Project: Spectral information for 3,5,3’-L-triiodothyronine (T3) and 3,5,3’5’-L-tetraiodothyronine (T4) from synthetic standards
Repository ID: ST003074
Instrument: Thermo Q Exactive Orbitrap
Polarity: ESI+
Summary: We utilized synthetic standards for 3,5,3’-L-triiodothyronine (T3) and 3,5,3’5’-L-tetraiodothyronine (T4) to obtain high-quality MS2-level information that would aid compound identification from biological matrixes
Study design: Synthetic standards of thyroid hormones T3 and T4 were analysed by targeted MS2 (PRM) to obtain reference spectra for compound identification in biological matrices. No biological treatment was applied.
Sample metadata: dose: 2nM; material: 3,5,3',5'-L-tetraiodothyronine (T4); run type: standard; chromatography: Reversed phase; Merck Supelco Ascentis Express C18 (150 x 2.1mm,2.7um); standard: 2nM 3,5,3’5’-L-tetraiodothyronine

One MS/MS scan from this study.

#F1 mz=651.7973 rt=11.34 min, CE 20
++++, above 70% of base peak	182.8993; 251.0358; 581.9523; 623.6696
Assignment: Reads as inorganic or metal-containing ion.
